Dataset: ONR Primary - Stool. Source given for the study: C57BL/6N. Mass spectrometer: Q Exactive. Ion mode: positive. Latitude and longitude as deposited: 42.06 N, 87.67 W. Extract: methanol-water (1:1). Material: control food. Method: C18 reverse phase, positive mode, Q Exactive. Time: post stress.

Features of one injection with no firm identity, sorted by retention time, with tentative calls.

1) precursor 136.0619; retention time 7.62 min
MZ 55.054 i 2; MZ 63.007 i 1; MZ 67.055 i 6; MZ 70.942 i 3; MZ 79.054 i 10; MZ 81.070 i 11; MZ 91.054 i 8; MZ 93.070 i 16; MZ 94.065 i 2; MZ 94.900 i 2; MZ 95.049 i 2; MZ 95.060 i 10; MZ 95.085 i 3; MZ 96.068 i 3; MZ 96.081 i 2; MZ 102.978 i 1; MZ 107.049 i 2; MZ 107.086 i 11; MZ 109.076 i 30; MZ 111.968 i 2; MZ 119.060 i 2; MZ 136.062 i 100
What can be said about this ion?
Best ion formula, uncertain: C5H6N5+. The call may need more than this one scan.

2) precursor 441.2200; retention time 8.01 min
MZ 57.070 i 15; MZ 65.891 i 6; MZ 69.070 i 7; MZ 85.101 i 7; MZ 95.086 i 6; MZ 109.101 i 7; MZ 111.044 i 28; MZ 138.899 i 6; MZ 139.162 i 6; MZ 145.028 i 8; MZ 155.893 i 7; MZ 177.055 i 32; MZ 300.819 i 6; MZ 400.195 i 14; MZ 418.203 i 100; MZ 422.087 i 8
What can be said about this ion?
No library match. Formula: undetermined. By mass alone: 111.044 C6H7O2+, 109.101 C8H13+, 95.086 C7H11+, 85.101 C6H13+, 69.070 C5H9+, 57.070 C4H9+.

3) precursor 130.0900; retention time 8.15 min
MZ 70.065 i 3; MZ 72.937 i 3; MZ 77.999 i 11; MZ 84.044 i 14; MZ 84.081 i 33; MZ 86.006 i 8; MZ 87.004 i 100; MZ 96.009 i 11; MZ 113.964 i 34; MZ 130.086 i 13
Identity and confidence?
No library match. Formula: undetermined.

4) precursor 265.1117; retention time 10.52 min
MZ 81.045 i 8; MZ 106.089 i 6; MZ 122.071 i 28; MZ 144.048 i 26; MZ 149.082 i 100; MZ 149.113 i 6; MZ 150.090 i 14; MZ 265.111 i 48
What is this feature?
Main product ions: 149.082 C7H9N4+, 144.048 C6H10NOS+, 122.071 C6H8N3+. Likely Thiamine, Cc1ncc(C[n+]2csc(CCO)c2C)c(N)n1 (C12H17N4OS, [M]+). Likely class: Diazines. Confidence 0.80.
Ranked candidates: Thiamine, Cc1ncc(C[n+]2csc(CCO)c2C)c(N)n1 as [M]+: 80% | Cc1nc(N)cc(C[n+]2csc(CCO)c2C)n1 as [M]+: 7% | CC1=C(CCO)SC2Nc3nc(C)ncc3CN12 as [M+H]+: 4% | something else: 9%

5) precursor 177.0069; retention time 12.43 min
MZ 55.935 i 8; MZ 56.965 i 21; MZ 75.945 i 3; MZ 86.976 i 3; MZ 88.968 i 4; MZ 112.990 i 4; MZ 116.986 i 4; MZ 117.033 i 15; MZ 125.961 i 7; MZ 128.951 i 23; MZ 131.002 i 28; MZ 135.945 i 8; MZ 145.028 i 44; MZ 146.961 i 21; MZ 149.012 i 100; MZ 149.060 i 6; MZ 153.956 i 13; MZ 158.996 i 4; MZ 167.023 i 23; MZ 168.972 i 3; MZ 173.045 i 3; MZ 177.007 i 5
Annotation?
Reads as calcium adduct ion (CaC4H9O5+). Confidence 0.82.
